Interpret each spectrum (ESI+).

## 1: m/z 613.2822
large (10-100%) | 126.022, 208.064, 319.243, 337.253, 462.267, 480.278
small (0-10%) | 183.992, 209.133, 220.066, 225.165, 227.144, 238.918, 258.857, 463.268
Composition C26H49N2O10S2+; not identified further. tR 2.0 min.

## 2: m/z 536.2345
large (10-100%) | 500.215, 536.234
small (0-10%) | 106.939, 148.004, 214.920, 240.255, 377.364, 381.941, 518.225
Best ion formula, uncertain: C24H34N5O9+. Confidence 0.63. tR 2.0 min.
Fragment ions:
- 500.215 C24H30N5O7+ loss of 2 H2O
- 518.225 C24H32N5O8+ loss of H2O
- 536.234 C24H34N5O9+ (precursor)
Chance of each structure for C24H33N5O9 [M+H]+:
- Cc1cc2nc3c(=O)[nH]c(=O)nc-3n(CCCCCCC(=O)O)c2cc1NCC(O)C(O)C(O)C(O)CO, p=0.34
- something else, p=0.66

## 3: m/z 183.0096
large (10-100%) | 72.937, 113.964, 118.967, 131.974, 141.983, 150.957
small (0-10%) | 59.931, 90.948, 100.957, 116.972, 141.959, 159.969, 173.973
Reads as inorganic or metal-containing ion. Confidence 0.80. tR 2.3 min.

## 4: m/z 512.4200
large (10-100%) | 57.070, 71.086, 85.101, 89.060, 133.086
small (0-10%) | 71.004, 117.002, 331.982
Not annotated. tR 2.7 min.

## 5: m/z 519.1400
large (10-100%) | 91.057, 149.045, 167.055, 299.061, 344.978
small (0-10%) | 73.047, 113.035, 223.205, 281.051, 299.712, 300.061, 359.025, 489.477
Reads as siloxane background ion. Confidence 0.95. tR 2.8 min.

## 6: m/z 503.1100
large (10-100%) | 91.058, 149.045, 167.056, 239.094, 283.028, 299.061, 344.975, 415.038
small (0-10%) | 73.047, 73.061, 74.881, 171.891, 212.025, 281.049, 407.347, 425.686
Reads as siloxane background ion. Confidence 0.95. tR 2.8 min.

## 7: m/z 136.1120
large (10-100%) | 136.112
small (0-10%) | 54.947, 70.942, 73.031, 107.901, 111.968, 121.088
Composition C9H14N+; not identified further. tR 2.8 min.

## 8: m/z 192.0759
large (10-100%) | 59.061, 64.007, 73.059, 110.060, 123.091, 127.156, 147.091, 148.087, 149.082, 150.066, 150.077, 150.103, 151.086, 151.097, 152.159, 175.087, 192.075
Losses from the precursor: C2H2O to 150.066, CO2 to 148.087. tR 5.7 min.

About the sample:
Acquired on: Q Exactive
Method: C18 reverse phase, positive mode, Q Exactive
Run type: blank
Title: ONR Primary - Stool
Keywords: sleep, GNPS, ONR, Stool, Metabolomics
